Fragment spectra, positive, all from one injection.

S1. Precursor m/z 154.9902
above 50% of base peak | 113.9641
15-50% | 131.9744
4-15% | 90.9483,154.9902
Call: Reads as inorganic or metal-containing ion. Observed at 384 s.

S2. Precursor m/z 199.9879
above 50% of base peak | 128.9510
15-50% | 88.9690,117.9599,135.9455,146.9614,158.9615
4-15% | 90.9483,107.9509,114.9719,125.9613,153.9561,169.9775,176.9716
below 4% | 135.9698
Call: Reads as inorganic or metal-containing ion. Observed at 379 s.

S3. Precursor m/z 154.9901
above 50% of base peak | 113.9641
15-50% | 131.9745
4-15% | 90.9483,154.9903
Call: Reads as inorganic or metal-containing ion. Observed at 405 s.

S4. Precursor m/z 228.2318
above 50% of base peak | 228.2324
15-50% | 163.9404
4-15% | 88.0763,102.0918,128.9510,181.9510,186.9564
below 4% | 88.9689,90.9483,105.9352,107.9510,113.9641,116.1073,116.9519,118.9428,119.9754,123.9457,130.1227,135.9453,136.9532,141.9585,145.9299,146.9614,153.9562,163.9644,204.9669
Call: Ion formula probably C14H30NO+. Observed at 389 s.

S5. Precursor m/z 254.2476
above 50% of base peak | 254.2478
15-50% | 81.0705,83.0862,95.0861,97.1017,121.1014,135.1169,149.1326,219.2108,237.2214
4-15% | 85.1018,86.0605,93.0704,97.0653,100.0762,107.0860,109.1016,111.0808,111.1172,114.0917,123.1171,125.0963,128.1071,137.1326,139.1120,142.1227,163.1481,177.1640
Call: Ion C16H32NO+, likely [M+H]+ of C16H31NO; structure open. Class: Fatty Acyls. Observed at 400 s.
Peak formulas, by exact mass: 81.0705 = C6H9+ (C10H23NO lost); 83.0862 = C6H11+ (C10H21NO lost); 85.1018 = C6H13+ (C10H19NO lost); 86.0605 = C4H8NO+ (C12H24 lost); 93.0704 = C7H9+ (C9H23NO lost); 95.0861 = C7H11+ (C9H21NO lost); 97.0653 = C6H9O+ (C10H23N lost); 97.1017 = C7H13+ (C9H19NO lost); 100.0762 = C5H10NO+ (C11H22 lost); 107.0860 = C8H11+ (C8H21NO lost); 109.1016 = C8H13+ (C8H19NO lost); 111.0808 = C7H11O+ (C9H21N lost); 111.1172 = C8H15+ (C8H17NO lost); 114.0917 = C6H12NO+ (C10H20 lost); 123.1171 = C9H15+ (C7H17NO lost); 125.0963 = C8H13O+ (C8H19N lost); 128.1071 = C7H14NO+ (C9H18 lost); 135.1169 = C10H15+ (C6H17NO lost); 137.1326 = C10H17+ (C6H15NO lost); 139.1120 = C9H15O+ (C7H17N lost); 142.1227 = C8H16NO+ (C8H16 lost); 177.1640 = C13H21+ (C3H11NO lost); 219.2108 = C16H27+ (H2O + NH3 lost); 237.2214 = C16H29O+ (NH3 lost); 254.2478 = precursor

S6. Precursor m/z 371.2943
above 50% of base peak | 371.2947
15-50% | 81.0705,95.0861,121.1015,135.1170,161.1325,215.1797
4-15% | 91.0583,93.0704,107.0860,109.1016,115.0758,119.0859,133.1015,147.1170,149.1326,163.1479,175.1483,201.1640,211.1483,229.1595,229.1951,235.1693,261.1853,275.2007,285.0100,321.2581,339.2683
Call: [M+H-2H2O]+ of C25H42O4; probably Methyl Deoxycholate, COC(=O)CCC(C)C1CCC2C3CCC4CC(O)CCC4(C)C3CC(O)C12C or a near isomer. Class: Steroids and steroid derivatives. Observed at 393 s.
Peak formulas, by exact mass: 81.0705 = C6H9+; 93.0704 = C7H9+; 95.0861 = C7H11+; 107.0860 = C8H11+; 109.1016 = C8H13+; 115.0758 = C6H11O2+; 119.0859 = C9H11+; 133.1015 = C10H13+; 135.1170 = C10H15+; 147.1170 = C11H15+; 149.1326 = C11H17+; 161.1325 = C12H17+; 163.1479 = C12H19+; 175.1483 = C13H19+ (C12H20O2 lost); 201.1640 = C15H21+ (C10H18O2 lost); 211.1483 = C16H19+ (C9H20O2 lost); 215.1797 = C16H23+ (C9H16O2 lost); 229.1595 = C16H21O+ (C9H18O lost); 229.1951 = C17H25+ (C8H14O2 lost); 235.1693 = C15H23O2+ (C10H16 lost); 261.1853 = C17H25O2+ (C8H14 lost); 275.2007 = C18H27O2+ (C7H12 lost); 321.2581 = C24H33+ (CH6O2 lost); 339.2683 = C24H35O+ (CH4O lost); 371.2947 = precursor
Ranked candidates: Methyl Deoxycholate, COC(=O)CCC(C)C1CCC2C3CCC4CC(O)CCC4(C)C3CC(O)C12C as [M+H-2H2O]+: 48%; COC(=O)CCC(C)C1CCC2C3C(O)CC4CC(O)CCC4(C)C3CCC12C as [M+H-2H2O]+: 6%; COC(=O)CCC(C)C1CCC2C3CCC4C=CCCC4(C)C3CC(O)C12C as [M+H-H2O]+: 5%; COC(=O)CCC(C)C1CCC2C3CCC4CC(O)CCC4(C)C3C(O)CC12C as [M+H-2H2O]+: 5%; CC(CCC(=O)O)C1(C)CCC2C3C(O)CC4CC(O)CCC4(C)C3CCC21C as [M+H-2H2O]+: 3%; not listed: 33%

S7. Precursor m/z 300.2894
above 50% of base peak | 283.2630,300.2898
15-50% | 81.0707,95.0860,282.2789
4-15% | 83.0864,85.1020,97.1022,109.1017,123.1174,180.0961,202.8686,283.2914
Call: [M+H]+ of C18H37NO2; probably Palmitoylethanolamide, CCCCCCCCCCCCCCCC(=O)NCCO or a near isomer. Class: Organonitrogen compounds. Observed at 409 s.
Peak formulas, by exact mass: 81.0707 = C6H9+; 83.0864 = C6H11+; 85.1020 = C6H13+; 95.0860 = C7H11+; 97.1022 = C7H13+; 109.1017 = C8H13+ (C10H25NO2 lost); 123.1174 = C9H15+ (C9H23NO2 lost); 282.2789 = C18H36NO+ (H2O lost); 283.2630 = C18H35O2+ (NH3 lost); 300.2898 = precursor
Ranked candidates for C18H37NO2 [M+H]+: Palmitoylethanolamide, CCCCCCCCCCCCCCCC(=O)NCCO: 76%; 2-aminoethyl hexadecanoate, CCCCCCCCCCCCCCCC(=O)OCCN: 4%; not listed: 20%

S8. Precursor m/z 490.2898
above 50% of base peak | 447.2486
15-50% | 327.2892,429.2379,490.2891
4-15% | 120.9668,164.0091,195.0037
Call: Tentatively the lipid LPE 17:0 (C22H46NO7P, [M+Na]+). Observed at 368 s.
Peak formulas, by exact mass: 164.0091 = C2H8NNaO4P+; 195.0037 = C3H9NaO6P+; 327.2892 = C20H39O3+ (C2H7NNaO4P lost); 429.2379 = C20H39NaO6P+ (C2H7NO lost); 447.2486 = C20H41NaO7P+ (C2H5N lost); 490.2891 = precursor

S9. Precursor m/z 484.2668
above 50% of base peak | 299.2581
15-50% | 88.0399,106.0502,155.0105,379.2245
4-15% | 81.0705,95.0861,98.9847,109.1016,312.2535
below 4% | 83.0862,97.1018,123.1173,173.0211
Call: Tentatively the lipid LPS 15:0 (C21H42NO9P, [M+H]+). Observed at 373 s.
Peak formulas, by exact mass: 81.0705 = C6H9+; 88.0399 = C3H6NO2+; 95.0861 = C7H11+; 98.9847 = H4O4P+; 106.0502 = C3H8NO3+; 109.1016 = C8H13+; 155.0105 = C3H8O5P+; 299.2581 = C18H35O3+ (C3H8NO6P lost); 312.2535 = C18H34NO3+ (C3H9O6P lost); 379.2245 = C18H36O6P+ (C3H7NO3 lost)

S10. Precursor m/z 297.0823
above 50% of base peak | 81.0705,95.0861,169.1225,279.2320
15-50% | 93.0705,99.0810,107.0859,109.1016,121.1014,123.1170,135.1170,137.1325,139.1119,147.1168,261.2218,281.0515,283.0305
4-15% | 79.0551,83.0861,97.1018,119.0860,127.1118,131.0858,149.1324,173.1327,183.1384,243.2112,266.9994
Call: Reads as metal adduct ion. A better scan would help confirm this. Observed at 395 s.

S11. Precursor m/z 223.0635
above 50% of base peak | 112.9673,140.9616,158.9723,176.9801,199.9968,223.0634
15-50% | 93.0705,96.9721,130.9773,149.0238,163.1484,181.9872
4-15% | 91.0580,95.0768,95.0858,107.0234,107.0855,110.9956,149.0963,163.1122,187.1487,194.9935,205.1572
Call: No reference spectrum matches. No formula scored well. By mass alone: 107.0855 C8H11+, 95.0858 C7H11+, 93.0705 C7H9+. Observed at 394 s.

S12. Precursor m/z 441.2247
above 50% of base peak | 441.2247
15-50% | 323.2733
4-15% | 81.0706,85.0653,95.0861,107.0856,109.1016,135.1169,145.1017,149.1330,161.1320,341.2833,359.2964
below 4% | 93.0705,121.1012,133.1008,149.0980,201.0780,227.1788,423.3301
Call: Ion formula probably C24H34NaO6+. Observed at 390 s.
Peak formulas, by exact mass: 81.0706 = C6H9+; 85.0653 = C5H9O+; 93.0705 = C7H9+; 95.0861 = C7H11+; 107.0856 = C8H11+; 109.1016 = C8H13+; 133.1008 = C10H13+; 135.1169 = C10H15+; 145.1017 = C11H13+; 149.1330 = C11H17+; 161.1320 = C12H17+; 227.1788 = C17H23+; 441.2247 = precursor

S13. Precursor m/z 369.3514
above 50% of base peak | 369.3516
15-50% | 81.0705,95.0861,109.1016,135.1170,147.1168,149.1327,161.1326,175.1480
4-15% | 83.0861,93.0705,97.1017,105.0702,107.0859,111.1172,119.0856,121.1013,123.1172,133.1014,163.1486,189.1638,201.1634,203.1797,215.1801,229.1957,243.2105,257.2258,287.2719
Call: [M+H-2H2O]+ of C27H48O2; a weak lead is 5-beta-cholestan-3-beta,6-beta-diol, CC(C)CCCC(C)C1CCC2C3CC(O)C4CC(O)CCC4(C)C3CCC12C or something close to it. Class: Steroids and steroid derivatives. Observed at 406 s.
Peak formulas, by exact mass: 81.0705 = C6H9+; 83.0861 = C6H11+; 93.0705 = C7H9+; 95.0861 = C7H11+; 97.1017 = C7H13+; 105.0702 = C8H9+; 107.0859 = C8H11+; 109.1016 = C8H13+; 111.1172 = C8H15+; 119.0856 = C9H11+; 123.1172 = C9H15+; 133.1014 = C10H13+; 135.1170 = C10H15+; 147.1168 = C11H15+; 149.1327 = C11H17+; 161.1326 = C12H17+; 163.1486 = C12H19+; 175.1480 = C13H19+ (C14H26 lost); 189.1638 = C14H21+ (C13H24 lost); 201.1634 = C15H21+ (C12H24 lost); 203.1797 = C15H23+ (C12H22 lost); 215.1801 = C16H23+ (C11H22 lost); 229.1957 = C17H25+ (C10H20 lost); 243.2105 = C18H27+ (C9H18 lost); 257.2258 = C19H29+ (C8H16 lost); 369.3516 = precursor
Ranked candidates: Cholesterol, CC(C)CCCC(C)C1CCC2C3CC=C4CC(O)CCC4(C)C3CCC12C as [M+H-H2O]+: 30%; 5-beta-cholestan-3-beta,6-beta-diol, CC(C)CCCC(C)C1CCC2C3CC(O)C4CC(O)CCC4(C)C3CCC12C as [M+H-2H2O]+: 5%; not listed: 65%

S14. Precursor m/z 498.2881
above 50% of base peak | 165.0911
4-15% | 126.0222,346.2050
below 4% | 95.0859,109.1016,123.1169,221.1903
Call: Ion C26H44NO6S+, likely [M+H]+ of C26H43NO6S; structure open. Class: Prenol lipids. Observed at 405 s.
Peak formulas, by exact mass: 126.0222 = C2H8NO3S+; 165.0911 = C10H13O2+; 346.2050 = C17H32NO4S+ (C9H12O2 lost)
Ranked candidates for C26H43NO6S [M+H]+: Cc1c(C)c2c(c(C)c1O)CCC(C)(CCCC(C)CCCC(C)C(=O)NCCS(=O)(=O)O)O2 (in silico): 16%; not listed: 84%

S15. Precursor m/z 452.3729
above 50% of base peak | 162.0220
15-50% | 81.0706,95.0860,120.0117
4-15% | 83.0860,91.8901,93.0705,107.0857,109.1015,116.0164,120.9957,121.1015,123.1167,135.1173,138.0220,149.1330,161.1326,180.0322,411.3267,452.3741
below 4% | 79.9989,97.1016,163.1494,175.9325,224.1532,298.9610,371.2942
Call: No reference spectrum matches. No formula scored well. By mass alone: 161.1326 C12H17+, 149.1330 C11H17+, 135.1173 C10H15+, 123.1167 C9H15+, 109.1015 C8H13+, 107.0857 C8H11+, 95.0860 C7H11+, 93.0705 C7H9+. Observed at 391 s.

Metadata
Sample origin: Mus musculus
MS platform: Q Exactive
Diet phase: returned to normal diet
Material: feces
Extract: methanol-water (4:1)
Method: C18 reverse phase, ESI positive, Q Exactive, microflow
Treatment: normal diet (control)
Health: healthy
Time: day 19
Study: 09182020 Mouse diet study microflow
